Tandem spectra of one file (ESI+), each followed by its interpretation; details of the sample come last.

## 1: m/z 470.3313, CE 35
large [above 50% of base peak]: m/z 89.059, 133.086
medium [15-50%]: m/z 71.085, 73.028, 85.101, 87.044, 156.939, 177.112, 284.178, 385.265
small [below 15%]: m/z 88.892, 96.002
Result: Best ion formula, uncertain: C22H48NO9+. Confidence 0.60. Retention 0.9 min.
Peaks: 177.112 C8H17O4+; 89.059 C4H9O2+; 87.044 C4H7O2+; 85.101 C6H13+; 73.028 C3H5O2+; 71.085 C5H11+
Ranked candidates for C22H44O9 [M+NH4]+: 13% CCCCCCOCCOCCOCCOCCOCCOCCOCCOC(C)=O; 7% CCCCCCOCCOCCOCCOCCOCCOCCOCCC(=O)OC; 80% not listed

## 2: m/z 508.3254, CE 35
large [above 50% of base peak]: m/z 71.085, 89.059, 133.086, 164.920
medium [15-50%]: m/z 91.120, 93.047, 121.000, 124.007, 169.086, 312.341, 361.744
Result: Best ion formula, uncertain: C28H46NO7+. This scan alone may not settle the call. Confidence 0.83. The spectrum may be mixed. Retention 1.0 min.
Peaks: 169.086 C9H13O3+; 71.085 C5H11+

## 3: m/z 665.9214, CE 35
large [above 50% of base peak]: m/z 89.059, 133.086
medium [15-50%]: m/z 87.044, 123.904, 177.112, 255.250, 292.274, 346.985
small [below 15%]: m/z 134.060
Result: By mass alone: 89.059 C4H9O2+, 87.044 C4H7O2+. Often a marker: 89.059 (polyethylene glycol unit); isomers are possible. Retention 1.0 min.

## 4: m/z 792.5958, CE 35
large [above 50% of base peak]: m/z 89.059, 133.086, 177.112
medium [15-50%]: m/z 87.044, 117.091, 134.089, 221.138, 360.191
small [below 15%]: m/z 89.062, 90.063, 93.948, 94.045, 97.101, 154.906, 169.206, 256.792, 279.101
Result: By mass alone: 117.091 C6H13O2+, 97.101 C7H13+, 89.059 C4H9O2+, 87.044 C4H7O2+. Often a marker: 89.059 (polyethylene glycol unit); isomers are possible. Retention 1.0 min.

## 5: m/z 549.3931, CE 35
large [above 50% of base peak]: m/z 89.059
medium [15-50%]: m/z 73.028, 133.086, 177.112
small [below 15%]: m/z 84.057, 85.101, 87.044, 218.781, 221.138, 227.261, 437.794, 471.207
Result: By mass alone: 89.059 C4H9O2+, 87.044 C4H7O2+, 85.101 C6H13+, 73.028 C3H5O2+. Often a marker: 89.059 (polyethylene glycol unit); isomers are possible. The spectrum may be mixed. Retention 1.0 min.

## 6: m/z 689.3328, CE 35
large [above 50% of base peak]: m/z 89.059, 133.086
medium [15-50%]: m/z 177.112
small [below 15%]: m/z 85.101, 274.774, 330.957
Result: By mass alone: 89.059 C4H9O2+, 85.101 C6H13+. Often a marker: 89.059 (polyethylene glycol unit); isomers are possible. Formula candidates: C28H53N2O17+ (89% of fragment height). Retention 1.0 min.

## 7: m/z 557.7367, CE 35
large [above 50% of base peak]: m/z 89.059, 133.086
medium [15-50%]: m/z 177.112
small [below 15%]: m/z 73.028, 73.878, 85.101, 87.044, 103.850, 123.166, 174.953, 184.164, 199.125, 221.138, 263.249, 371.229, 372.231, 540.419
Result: By mass alone: 89.059 C4H9O2+, 87.044 C4H7O2+, 85.101 C6H13+, 73.028 C3H5O2+. Often a marker: 89.059 (polyethylene glycol unit); isomers are possible. Retention 1.0 min.

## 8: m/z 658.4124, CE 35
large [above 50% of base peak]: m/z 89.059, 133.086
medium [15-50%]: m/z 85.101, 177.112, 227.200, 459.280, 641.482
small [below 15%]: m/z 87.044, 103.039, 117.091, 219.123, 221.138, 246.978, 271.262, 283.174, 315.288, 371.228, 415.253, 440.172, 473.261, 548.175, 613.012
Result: By mass alone: 117.091 C6H13O2+, 103.039 C4H7O3+, 89.059 C4H9O2+, 87.044 C4H7O2+, 85.101 C6H13+. Often a marker: 89.059 (polyethylene glycol unit); isomers are possible. Formula candidates: C34H60NO11+ (88% of fragment height). Retention 1.0 min.

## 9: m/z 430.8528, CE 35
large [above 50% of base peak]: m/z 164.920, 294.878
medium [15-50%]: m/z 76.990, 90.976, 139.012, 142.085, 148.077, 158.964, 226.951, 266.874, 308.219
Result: Likely inorganic or metal-containing ion. Confidence 0.80. Retention 1.0 min.

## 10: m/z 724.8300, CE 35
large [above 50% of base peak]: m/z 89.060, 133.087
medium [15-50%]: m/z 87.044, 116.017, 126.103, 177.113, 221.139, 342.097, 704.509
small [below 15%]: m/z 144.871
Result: By mass alone: 89.060 C4H9O2+, 87.044 C4H7O2+. Often a marker: 89.060 (polyethylene glycol unit); isomers are possible. Retention 1.1 min.

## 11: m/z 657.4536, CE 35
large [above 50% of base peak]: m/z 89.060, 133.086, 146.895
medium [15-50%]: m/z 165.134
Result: Best ion formula, uncertain: C36H65O10+. This scan alone may not settle the call. Confidence 0.69. Retention 1.1 min.

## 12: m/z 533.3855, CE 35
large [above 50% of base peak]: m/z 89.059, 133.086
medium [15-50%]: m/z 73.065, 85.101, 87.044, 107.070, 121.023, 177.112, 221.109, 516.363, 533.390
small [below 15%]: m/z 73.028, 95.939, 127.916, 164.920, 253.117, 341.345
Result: By mass alone: 107.070 C4H11O3+, 89.059 C4H9O2+, 87.044 C4H7O2+, 85.101 C6H13+, 73.065 C4H9O+, 73.028 C3H5O2+. Often a marker: 89.059 (polyethylene glycol unit); isomers are possible. The spectrum may be mixed. Retention 1.1 min.

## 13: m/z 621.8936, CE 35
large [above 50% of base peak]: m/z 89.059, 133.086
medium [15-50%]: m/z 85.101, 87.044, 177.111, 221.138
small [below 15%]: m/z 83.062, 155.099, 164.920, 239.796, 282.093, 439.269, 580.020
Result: By mass alone: 89.059 C4H9O2+, 87.044 C4H7O2+, 85.101 C6H13+. Often a marker: 89.059 (polyethylene glycol unit); isomers are possible. The spectrum may be mixed. Retention 1.1 min.

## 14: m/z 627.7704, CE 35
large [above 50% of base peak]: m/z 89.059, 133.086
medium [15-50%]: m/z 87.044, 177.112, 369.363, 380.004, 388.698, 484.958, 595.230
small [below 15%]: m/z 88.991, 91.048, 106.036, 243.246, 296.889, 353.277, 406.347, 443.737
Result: By mass alone: 89.059 C4H9O2+, 87.044 C4H7O2+. Often a marker: 89.059 (polyethylene glycol unit); isomers are possible. Retention 1.1 min.

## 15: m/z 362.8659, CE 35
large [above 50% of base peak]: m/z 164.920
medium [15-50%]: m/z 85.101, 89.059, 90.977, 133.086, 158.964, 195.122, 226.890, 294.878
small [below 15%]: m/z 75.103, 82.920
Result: Likely inorganic or metal-containing ion. Confidence 0.80. The spectrum may be mixed. Retention 1.1 min.

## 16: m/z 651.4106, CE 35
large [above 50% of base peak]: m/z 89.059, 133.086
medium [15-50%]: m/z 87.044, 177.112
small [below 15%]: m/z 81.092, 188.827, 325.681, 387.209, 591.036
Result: By mass alone: 89.059 C4H9O2+, 87.044 C4H7O2+. Often a marker: 89.059 (polyethylene glycol unit); isomers are possible. Formula candidates: C36H59O10+ (59% of fragment height). Retention 1.1 min.

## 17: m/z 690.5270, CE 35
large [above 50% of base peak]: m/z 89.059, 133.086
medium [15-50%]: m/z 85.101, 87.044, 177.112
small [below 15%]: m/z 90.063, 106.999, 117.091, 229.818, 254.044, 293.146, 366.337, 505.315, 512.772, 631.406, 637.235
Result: By mass alone: 117.091 C6H13O2+, 89.059 C4H9O2+, 87.044 C4H7O2+, 85.101 C6H13+. Often a marker: 89.059 (polyethylene glycol unit); isomers are possible. Retention 1.1 min.

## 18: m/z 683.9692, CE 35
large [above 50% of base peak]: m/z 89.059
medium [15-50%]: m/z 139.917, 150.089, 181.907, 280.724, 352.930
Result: Likely inorganic or metal-containing ion. Confidence 0.65. The spectrum may be mixed. Retention 1.2 min.

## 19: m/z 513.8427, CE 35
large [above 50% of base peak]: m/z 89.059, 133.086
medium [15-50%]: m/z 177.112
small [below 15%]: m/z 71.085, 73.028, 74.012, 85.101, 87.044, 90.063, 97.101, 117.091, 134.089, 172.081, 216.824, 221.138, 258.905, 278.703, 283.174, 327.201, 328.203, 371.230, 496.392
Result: Likely inorganic or metal-containing ion. This scan alone may not settle the call. Confidence 0.70. Retention 1.2 min.

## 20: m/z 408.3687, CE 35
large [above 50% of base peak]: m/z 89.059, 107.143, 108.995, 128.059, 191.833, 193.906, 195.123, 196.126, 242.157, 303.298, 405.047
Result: Best ion formula, uncertain: C22H50NO5+. This scan alone may not settle the call. Some main peaks are unassigned, so the spectrum may be mixed. Retention 1.2 min.

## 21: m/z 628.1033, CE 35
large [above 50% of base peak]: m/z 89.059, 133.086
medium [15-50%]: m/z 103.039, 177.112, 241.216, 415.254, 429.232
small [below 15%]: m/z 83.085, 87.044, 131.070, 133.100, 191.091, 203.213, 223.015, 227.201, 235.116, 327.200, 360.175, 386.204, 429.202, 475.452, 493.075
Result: By mass alone: 131.070 C6H11O3+, 103.039 C4H7O3+, 89.059 C4H9O2+, 87.044 C4H7O2+, 83.085 C6H11+. Often a marker: 89.059 (polyethylene glycol unit); isomers are possible. Retention 1.2 min.

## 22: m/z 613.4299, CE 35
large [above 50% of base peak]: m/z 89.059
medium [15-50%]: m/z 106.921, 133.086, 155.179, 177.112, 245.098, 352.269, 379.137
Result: Best ion formula, uncertain: C34H61O9+. Confidence 0.50. Retention 1.2 min.
Peaks: 155.179 C11H23+

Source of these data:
Sample origin: Homo sapiens
Mass spectrometer: Obitrap ID-X Tribrid
Sample metadata: material: tibial bone; time: 2-10 days (fresh, pre-placement); decomposition stage: Fresh; method: reversed-phase C18, positive ESI, lipidomics; clinical group: deceased body donor
Study: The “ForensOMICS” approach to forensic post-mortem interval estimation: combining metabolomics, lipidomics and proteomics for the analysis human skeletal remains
